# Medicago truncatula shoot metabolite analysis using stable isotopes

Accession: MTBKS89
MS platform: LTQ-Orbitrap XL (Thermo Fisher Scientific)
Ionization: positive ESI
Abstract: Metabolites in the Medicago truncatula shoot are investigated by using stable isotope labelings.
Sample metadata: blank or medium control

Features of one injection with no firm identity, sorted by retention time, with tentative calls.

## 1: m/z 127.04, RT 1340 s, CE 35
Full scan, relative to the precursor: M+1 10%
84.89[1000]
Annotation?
Best ion formula, uncertain: C6H7O3+. The call may need more than this one scan.

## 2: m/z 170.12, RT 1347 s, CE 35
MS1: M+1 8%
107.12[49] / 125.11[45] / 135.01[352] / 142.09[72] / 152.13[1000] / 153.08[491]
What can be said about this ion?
Best ion formula, uncertain: C9H16NO2+. The call may need more than this one scan.

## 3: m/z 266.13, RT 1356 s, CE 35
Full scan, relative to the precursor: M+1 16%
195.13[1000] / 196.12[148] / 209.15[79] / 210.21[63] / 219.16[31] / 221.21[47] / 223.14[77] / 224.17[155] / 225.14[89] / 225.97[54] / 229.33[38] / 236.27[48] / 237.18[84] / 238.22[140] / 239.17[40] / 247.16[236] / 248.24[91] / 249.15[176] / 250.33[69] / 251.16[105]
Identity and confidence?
Best ion formula, uncertain: C16H16N3O+. The call may need more than this one scan.

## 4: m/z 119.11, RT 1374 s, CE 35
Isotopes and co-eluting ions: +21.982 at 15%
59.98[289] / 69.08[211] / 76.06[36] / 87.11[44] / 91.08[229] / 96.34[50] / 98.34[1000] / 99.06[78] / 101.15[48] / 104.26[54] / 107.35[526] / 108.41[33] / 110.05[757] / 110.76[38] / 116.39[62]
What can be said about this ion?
Best ion formula, uncertain: C6H15O2+. The call may need more than this one scan.

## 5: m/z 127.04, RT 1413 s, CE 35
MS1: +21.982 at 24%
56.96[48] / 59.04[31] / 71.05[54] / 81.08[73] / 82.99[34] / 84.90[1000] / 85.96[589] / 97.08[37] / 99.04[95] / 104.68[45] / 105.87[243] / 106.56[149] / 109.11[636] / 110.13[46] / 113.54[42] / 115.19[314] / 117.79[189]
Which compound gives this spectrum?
Best ion formula, uncertain: C6H7O3+. The call may need more than this one scan.

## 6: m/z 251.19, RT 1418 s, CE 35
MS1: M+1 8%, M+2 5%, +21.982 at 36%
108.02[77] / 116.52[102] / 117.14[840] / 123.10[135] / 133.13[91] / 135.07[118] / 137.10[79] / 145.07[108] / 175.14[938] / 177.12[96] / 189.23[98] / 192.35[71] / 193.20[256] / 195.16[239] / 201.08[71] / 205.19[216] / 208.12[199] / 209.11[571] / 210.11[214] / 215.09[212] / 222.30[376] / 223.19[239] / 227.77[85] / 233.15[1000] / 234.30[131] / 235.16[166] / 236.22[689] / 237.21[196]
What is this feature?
Best ion formula, uncertain: C12H27O5+. The call may need more than this one scan.

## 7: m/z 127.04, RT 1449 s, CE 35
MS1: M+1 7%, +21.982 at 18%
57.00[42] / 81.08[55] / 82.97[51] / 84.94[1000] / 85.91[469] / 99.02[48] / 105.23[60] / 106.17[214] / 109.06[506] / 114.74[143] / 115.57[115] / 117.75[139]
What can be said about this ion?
Best ion formula, uncertain: C6H7O3+. The call may need more than this one scan.

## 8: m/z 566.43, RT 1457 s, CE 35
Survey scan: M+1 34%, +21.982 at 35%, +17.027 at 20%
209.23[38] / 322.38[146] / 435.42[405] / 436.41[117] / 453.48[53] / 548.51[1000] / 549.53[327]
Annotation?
Best ion formula, uncertain: C30H56N5O5+. The call may need more than this one scan.
